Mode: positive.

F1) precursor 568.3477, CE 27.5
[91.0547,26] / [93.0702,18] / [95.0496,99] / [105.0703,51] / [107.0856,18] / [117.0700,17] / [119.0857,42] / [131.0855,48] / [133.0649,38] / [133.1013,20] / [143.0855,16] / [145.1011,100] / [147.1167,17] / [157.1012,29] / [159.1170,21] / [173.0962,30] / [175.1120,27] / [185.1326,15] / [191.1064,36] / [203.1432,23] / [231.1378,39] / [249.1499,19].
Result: Likely formula C30H46O9 ([M+NH4]+, ion C30H50NO9+). Class: Prenol lipids.
Peak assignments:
- 91.0547 = C7H7+
- 93.0702 = C7H9+
- 95.0496 = C6H7O+
- 105.0703 = C8H9+
- 107.0856 = C8H11+
- 117.0700 = C9H9+
- 119.0857 = C9H11+
- 131.0855 = C10H11+
- 133.0649 = C9H9O+
- 133.1013 = C10H13+
- 143.0855 = C11H11+
- 145.1011 = C11H13+
- 147.1167 = C11H15+
- 157.1012 = C12H13+
- 159.1170 = C12H15+
- 173.0962 = C12H13O+
- 175.1120 = C12H15O+
- 185.1326 = C14H17+
- 191.1064 = C12H15O2+
- 203.1432 = C14H19O+
- 231.1378 = C15H19O2+

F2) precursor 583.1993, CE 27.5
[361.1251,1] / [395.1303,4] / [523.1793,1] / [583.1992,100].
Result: Ion formula probably C25H36NaO14+.

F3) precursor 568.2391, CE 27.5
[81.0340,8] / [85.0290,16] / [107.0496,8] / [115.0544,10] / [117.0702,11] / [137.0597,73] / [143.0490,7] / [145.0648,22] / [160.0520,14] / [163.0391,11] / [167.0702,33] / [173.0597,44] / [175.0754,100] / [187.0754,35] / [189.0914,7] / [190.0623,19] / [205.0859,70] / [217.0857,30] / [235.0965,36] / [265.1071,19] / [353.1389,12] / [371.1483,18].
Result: Tentatively Isoeucommin A, COc1cc(C2OCC3C(c4cc(OC)c(O)c(OC)c4)OCC23)ccc1OC1OC(CO)C(O)C(O)C1O or a related isomer (C27H34O12, [M+NH4]+).
Chance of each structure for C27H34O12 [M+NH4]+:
- Eucommin A, COc1cc(C2OCC3C(c4cc(OC)c(OC5OC(CO)C(O)C(O)C5O)c(OC)c4)OCC23)ccc1O 0.16
- Isoeucommin A, COc1cc(C2OCC3C(c4cc(OC)c(O)c(OC)c4)OCC23)ccc1OC1OC(CO)C(O)C(O)C1O 0.08
- not listed 0.76
Peak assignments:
- 81.0340 = C5H5O+
- 85.0290 = C4H5O2+
- 107.0496 = C7H7O+
- 115.0544 = C9H7+
- 117.0702 = C9H9+
- 137.0597 = C8H9O2+
- 143.0490 = C10H7O+
- 145.0648 = C10H9O+
- 160.0520 = C10H8O2+•
- 163.0391 = C9H7O3+
- 167.0702 = C9H11O3+
- 173.0597 = C11H9O2+
- 175.0754 = C11H11O2+
- 187.0754 = C12H11O2+
- 189.0914 = C12H13O2+
- 190.0623 = C11H10O3+•
- 205.0859 = C12H13O3+
- 217.0857 = C13H13O3+
- 235.0965 = C13H15O4+
- 265.1071 = C14H17O5+
- 371.1483 = C21H23O6+ (loss of C6H15NO6)

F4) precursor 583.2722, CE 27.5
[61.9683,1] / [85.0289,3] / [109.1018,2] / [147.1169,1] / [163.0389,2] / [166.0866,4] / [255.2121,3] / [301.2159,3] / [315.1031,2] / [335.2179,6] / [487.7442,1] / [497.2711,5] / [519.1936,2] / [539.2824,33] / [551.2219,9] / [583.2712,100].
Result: Neutral losses: CO2 to 539.2824. Fragments with one fitting formula: 166.0866 C9H12NO2+, 109.1018 C8H13+, 85.0289 C4H5O2+.

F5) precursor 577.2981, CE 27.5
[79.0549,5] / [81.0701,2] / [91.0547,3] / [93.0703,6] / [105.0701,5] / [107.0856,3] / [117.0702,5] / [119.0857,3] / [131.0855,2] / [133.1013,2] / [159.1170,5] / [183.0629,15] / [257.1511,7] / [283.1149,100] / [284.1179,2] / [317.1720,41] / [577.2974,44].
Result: Candidate ion formulas, none certain: C29H46NaO10+ (score 0.38, explains 95%). Fragments with one fitting formula: 105.0701 C8H9+, 93.0703 C7H9+.

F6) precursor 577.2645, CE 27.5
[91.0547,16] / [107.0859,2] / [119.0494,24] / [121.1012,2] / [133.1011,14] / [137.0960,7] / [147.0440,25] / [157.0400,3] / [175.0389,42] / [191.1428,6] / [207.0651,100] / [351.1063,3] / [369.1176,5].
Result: Likely formula C30H40O11 ([M+H]+, ion C30H41O11+).
Peak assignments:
- 91.0547 = C7H7+
- 119.0494 = C8H7O+
- 133.1011 = C10H13+
- 137.0960 = C9H13O+
- 147.0440 = C9H7O2+
- 175.0389 = C10H7O3+
- 191.1428 = C13H19O+
- 207.0651 = C11H11O4+
- 369.1176 = C17H21O9+

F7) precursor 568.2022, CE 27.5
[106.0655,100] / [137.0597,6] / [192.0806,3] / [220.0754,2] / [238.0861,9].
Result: Ion formula probably C26H34NO13+.
Peak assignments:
- 106.0655 = C7H8N+
- 137.0597 = C8H9O2+
- 238.0861 = C15H12NO2+

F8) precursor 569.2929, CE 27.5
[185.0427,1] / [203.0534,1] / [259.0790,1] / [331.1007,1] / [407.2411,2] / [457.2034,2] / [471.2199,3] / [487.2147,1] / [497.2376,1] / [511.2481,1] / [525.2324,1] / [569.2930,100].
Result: Likely formula C27H46O11 ([M+Na]+, ion C27H46NaO11+).
Peak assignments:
- 185.0427 = C6H10NaO5+
- 203.0534 = C6H12NaO6+
- 259.0790 = C9H16NaO7+
- 331.1007 = C12H20NaO9+
- 407.2411 = C21H36NaO6+ (loss of C6H10O5)
- 471.2199 = C21H36NaO10+ (loss of C6H10O)
- 487.2147 = C21H36NaO11+ (loss of C6H10)
- 525.2324 = C24H38NaO11+ (loss of C3H8)
- 569.2930 = precursor

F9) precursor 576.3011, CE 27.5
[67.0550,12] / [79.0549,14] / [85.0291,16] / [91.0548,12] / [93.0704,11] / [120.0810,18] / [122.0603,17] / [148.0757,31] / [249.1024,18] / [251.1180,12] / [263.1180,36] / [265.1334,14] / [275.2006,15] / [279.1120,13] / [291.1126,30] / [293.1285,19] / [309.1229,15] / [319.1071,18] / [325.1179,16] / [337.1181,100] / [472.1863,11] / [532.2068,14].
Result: Fragments with one fitting formula: 122.0603 C7H8NO+, 120.0810 C8H10N+, 93.0704 C7H9+, 91.0548 C7H7+, 85.0291 C4H5O2+. Often a marker: 120.0810 (phenylalanine immonium); isomers are possible.

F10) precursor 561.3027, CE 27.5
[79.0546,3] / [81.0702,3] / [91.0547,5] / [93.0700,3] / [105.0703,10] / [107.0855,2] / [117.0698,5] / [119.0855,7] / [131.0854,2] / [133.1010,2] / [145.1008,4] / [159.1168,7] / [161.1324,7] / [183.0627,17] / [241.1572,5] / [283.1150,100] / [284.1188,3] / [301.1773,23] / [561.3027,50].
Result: Ion formula probably C27H41N6O7+. The call may need more than this one scan.
Peak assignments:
- 91.0547 = C7H7+
- 105.0703 = C8H9+
- 117.0698 = C9H9+
- 119.0855 = C9H11+
- 159.1168 = C12H15+
- 161.1324 = C12H17+
- 283.1150 = C10H15N6O4+
- 301.1773 = C15H21N6O+
- 561.3027 = precursor

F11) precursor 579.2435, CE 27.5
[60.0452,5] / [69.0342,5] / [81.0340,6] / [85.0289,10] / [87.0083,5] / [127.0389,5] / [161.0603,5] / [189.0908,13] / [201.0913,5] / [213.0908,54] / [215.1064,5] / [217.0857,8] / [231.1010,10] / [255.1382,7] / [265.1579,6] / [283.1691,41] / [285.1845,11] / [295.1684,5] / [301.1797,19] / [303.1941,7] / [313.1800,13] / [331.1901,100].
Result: Likely formula C29H38O12 ([M+H]+, ion C29H39O12+).
Peak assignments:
- 69.0342 = C4H5O+
- 81.0340 = C5H5O+
- 85.0289 = C4H5O2+
- 87.0083 = C3H3O3+
- 127.0389 = C6H7O3+
- 161.0603 = C10H9O2+
- 189.0908 = C12H13O2+
- 201.0913 = C13H13O2+
- 213.0908 = C14H13O2+
- 215.1064 = C14H15O2+
- 217.0857 = C13H13O3+
- 231.1010 = C14H15O3+
- 255.1382 = C17H19O2+
- 283.1691 = C19H23O2+
- 285.1845 = C19H25O2+
- 301.1797 = C19H25O3+
- 313.1800 = C20H25O3+
- 331.1901 = C20H27O4+

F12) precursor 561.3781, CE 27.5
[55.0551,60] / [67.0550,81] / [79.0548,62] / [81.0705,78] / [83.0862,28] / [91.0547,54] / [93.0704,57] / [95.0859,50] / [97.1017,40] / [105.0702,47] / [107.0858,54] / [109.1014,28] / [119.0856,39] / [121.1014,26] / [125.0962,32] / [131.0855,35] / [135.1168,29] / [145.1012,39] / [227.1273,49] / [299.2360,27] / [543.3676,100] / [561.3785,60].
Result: Likely formula C33H52O7 ([M+H]+, ion C33H53O7+).
Peak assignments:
- 55.0551 = C4H7+
- 67.0550 = C5H7+
- 79.0548 = C6H7+
- 81.0705 = C6H9+
- 83.0862 = C6H11+
- 91.0547 = C7H7+
- 93.0704 = C7H9+
- 95.0859 = C7H11+
- 97.1017 = C7H13+
- 105.0702 = C8H9+
- 107.0858 = C8H11+
- 109.1014 = C8H13+
- 119.0856 = C9H11+
- 121.1014 = C9H13+
- 125.0962 = C8H13O+
- 131.0855 = C10H11+
- 135.1168 = C10H15+
- 145.1012 = C11H13+
- 227.1273 = C12H19O4+
- 543.3676 = C33H51O6+ (loss of H2O)
- 561.3785 = precursor

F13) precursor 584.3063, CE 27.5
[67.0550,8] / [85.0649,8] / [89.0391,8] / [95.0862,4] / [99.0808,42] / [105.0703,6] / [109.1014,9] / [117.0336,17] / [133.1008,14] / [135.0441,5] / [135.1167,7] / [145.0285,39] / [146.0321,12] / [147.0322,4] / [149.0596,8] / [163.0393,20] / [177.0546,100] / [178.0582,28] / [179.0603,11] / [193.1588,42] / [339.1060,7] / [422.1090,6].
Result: Likely formula C29H42O11 ([M+NH4]+, ion C29H46NO11+).
Peak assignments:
- 67.0550 = C5H7+
- 85.0649 = C5H9O+
- 89.0391 = C7H5+
- 95.0862 = C7H11+
- 99.0808 = C6H11O+
- 105.0703 = C8H9+
- 109.1014 = C8H13+
- 117.0336 = C8H5O+
- 133.1008 = C10H13+
- 135.0441 = C8H7O2+
- 135.1167 = C10H15+
- 145.0285 = C9H5O2+
- 149.0596 = C9H9O2+
- 163.0393 = C9H7O3+
- 177.0546 = C10H9O3+
- 193.1588 = C13H21O+

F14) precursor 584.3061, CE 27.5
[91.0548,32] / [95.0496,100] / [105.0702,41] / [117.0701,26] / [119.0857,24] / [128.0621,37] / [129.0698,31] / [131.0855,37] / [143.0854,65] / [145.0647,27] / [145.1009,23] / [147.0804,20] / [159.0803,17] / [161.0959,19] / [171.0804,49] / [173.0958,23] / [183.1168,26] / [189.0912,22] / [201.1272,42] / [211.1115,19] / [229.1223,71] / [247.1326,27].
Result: Ion formula probably C29H46NO11+.
Peak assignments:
- 91.0548 = C7H7+
- 95.0496 = C6H7O+
- 105.0702 = C8H9+
- 117.0701 = C9H9+
- 119.0857 = C9H11+
- 128.0621 = C10H8+•
- 129.0698 = C10H9+
- 131.0855 = C10H11+
- 143.0854 = C11H11+
- 145.0647 = C10H9O+
- 145.1009 = C11H13+
- 147.0804 = C10H11O+
- 159.0803 = C11H11O+
- 161.0959 = C11H13O+
- 171.0804 = C12H11O+
- 173.0958 = C12H13O+
- 183.1168 = C14H15+
- 189.0912 = C12H13O2+
- 201.1272 = C14H17O+
- 211.1115 = C15H15O+
- 229.1223 = C15H17O2+
- 247.1326 = C15H19O3+

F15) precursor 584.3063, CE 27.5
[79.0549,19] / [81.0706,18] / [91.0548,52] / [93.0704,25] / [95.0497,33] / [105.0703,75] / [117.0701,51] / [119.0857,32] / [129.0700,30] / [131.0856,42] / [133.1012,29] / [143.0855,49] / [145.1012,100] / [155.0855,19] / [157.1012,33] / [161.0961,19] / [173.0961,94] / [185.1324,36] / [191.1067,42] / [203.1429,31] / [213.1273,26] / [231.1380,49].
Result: Ion formula probably C29H46NO11+.
Peak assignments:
- 79.0549 = C6H7+
- 81.0706 = C6H9+
- 91.0548 = C7H7+
- 93.0704 = C7H9+
- 95.0497 = C6H7O+
- 105.0703 = C8H9+
- 117.0701 = C9H9+
- 119.0857 = C9H11+
- 129.0700 = C10H9+
- 131.0856 = C10H11+
- 133.1012 = C10H13+
- 143.0855 = C11H11+
- 145.1012 = C11H13+
- 155.0855 = C12H11+
- 157.1012 = C12H13+
- 161.0961 = C11H13O+
- 173.0961 = C12H13O+
- 185.1324 = C14H17+
- 191.1067 = C12H15O2+
- 203.1429 = C14H19O+
- 213.1273 = C15H17O+
- 231.1380 = C15H19O2+

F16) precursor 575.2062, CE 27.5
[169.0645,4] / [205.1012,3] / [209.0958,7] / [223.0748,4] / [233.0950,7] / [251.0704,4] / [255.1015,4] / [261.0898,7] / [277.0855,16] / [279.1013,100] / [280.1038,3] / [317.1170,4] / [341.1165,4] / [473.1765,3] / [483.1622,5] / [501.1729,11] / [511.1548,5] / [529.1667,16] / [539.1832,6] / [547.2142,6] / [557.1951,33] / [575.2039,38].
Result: Ion formula probably C36H31O7+.
Peak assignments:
- 209.0958 = C15H13O+
- 223.0748 = C15H11O2+
- 277.0855 = C18H13O3+
- 279.1013 = C18H15O3+
- 341.1165 = C23H17O3+
- 511.1548 = C34H23O5+ (loss of C2H8O2)
- 529.1667 = C34H25O6+ (loss of C2H6O)
- 557.1951 = C36H29O6+ (loss of H2O)
- 575.2039 = precursor

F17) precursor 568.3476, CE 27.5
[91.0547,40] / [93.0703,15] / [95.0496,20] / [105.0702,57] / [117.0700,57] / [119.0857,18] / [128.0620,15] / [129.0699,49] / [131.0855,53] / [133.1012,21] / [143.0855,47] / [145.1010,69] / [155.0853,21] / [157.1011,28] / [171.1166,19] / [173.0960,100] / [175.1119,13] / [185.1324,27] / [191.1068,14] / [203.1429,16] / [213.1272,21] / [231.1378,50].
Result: Likely formula C30H46O9 ([M+NH4]+, ion C30H50NO9+). Class: Prenol lipids.
Peak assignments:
- 91.0547 = C7H7+
- 93.0703 = C7H9+
- 95.0496 = C6H7O+
- 105.0702 = C8H9+
- 117.0700 = C9H9+
- 119.0857 = C9H11+
- 128.0620 = C10H8+•
- 129.0699 = C10H9+
- 131.0855 = C10H11+
- 133.1012 = C10H13+
- 143.0855 = C11H11+
- 145.1010 = C11H13+
- 155.0853 = C12H11+
- 157.1011 = C12H13+
- 171.1166 = C13H15+
- 173.0960 = C12H13O+
- 175.1119 = C12H15O+
- 185.1324 = C14H17+
- 191.1068 = C12H15O2+
- 203.1429 = C14H19O+
- 213.1272 = C15H17O+
- 231.1378 = C15H19O2+

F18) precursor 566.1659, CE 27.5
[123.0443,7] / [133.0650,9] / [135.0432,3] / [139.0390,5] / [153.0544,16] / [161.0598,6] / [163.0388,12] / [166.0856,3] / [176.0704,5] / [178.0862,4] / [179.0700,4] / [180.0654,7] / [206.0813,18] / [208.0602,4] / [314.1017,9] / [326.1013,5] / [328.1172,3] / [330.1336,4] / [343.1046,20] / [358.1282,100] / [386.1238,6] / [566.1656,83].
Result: Candidate ion formulas, none certain: C29H28NO11+ (score 0.82, explains 90%). Assuming C29H28NO11+: peaks explained: 386.1238 C20H20NO7+, 358.1282 C19H20NO6+, 314.1017 C17H16NO5+, 206.0813 C11H12NO3+, 180.0654 C9H10NO3+, 176.0704 C10H10NO2+, 163.0388 C9H7O3+, 161.0598 C10H9O2+, 153.0544 C8H9O3+, 139.0390 C7H7O3+, 133.0650 C9H9O+, 123.0443 C7H7O2+.

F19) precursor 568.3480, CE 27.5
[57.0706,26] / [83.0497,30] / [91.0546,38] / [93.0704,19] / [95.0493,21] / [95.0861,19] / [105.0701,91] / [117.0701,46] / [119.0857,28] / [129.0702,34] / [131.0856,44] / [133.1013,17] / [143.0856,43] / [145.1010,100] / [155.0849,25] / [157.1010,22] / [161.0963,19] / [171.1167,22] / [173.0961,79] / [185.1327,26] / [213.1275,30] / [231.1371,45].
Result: Likely formula C30H46O9 ([M+NH4]+, ion C30H50NO9+). Class: Prenol lipids.
Peak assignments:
- 57.0706 = C4H9+
- 83.0497 = C5H7O+
- 91.0546 = C7H7+
- 93.0704 = C7H9+
- 95.0493 = C6H7O+
- 95.0861 = C7H11+
- 105.0701 = C8H9+
- 117.0701 = C9H9+
- 119.0857 = C9H11+
- 129.0702 = C10H9+
- 131.0856 = C10H11+
- 133.1013 = C10H13+
- 143.0856 = C11H11+
- 145.1010 = C11H13+
- 155.0849 = C12H11+
- 157.1010 = C12H13+
- 161.0963 = C11H13O+
- 171.1167 = C13H15+
- 173.0961 = C12H13O+
- 185.1327 = C14H17+
- 213.1275 = C15H17O+

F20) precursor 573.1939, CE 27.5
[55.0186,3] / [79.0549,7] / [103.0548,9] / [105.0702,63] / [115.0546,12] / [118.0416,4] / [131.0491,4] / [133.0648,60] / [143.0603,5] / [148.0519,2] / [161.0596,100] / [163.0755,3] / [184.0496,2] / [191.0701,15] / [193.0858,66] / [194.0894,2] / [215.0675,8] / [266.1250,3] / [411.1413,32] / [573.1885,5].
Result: Likely formula C27H34O12 ([M+Na]+, ion C27H34NaO12+).
Peak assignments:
- 79.0549 = C6H7+
- 103.0548 = C8H7+
- 105.0702 = C8H9+
- 115.0546 = C9H7+
- 131.0491 = C9H7O+
- 133.0648 = C9H9O+
- 161.0596 = C10H9O2+
- 191.0701 = C11H11O3+
- 193.0858 = C11H13O3+
- 215.0675 = C11H12NaO3+
- 411.1413 = C21H24NaO7+ (loss of C6H10O5)
- 573.1885 = precursor

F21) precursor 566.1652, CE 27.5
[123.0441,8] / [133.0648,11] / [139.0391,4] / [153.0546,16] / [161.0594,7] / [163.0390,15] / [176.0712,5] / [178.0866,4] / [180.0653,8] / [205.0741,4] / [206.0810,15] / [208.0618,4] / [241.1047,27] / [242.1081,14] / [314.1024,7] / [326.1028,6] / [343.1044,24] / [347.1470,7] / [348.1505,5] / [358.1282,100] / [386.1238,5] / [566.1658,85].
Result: Fragments with one fitting formula: 153.0546 C8H9O3+, 123.0441 C7H7O2+.

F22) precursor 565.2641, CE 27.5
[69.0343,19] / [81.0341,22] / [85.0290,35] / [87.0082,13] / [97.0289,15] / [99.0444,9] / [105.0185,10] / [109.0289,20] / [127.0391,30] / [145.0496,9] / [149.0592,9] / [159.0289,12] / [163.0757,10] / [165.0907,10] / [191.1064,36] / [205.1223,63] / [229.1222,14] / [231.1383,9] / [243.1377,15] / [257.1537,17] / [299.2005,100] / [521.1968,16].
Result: Likely formula C29H40O11 ([M+H]+, ion C29H41O11+). Class: Prenol lipids.
Peak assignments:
- 69.0343 = C4H5O+
- 81.0341 = C5H5O+
- 85.0290 = C4H5O2+
- 87.0082 = C3H3O3+
- 97.0289 = C5H5O2+
- 99.0444 = C5H7O2+
- 105.0185 = C3H5O4+
- 109.0289 = C6H5O2+
- 127.0391 = C6H7O3+
- 145.0496 = C6H9O4+
- 149.0592 = C9H9O2+
- 159.0289 = C6H7O5+
- 163.0757 = C10H11O2+
- 165.0907 = C10H13O2+
- 191.1064 = C12H15O2+
- 205.1223 = C13H17O2+
- 229.1222 = C15H17O2+
- 231.1383 = C15H19O2+
- 243.1377 = C16H19O2+
- 257.1537 = C17H21O2+
- 299.2005 = C20H27O2+
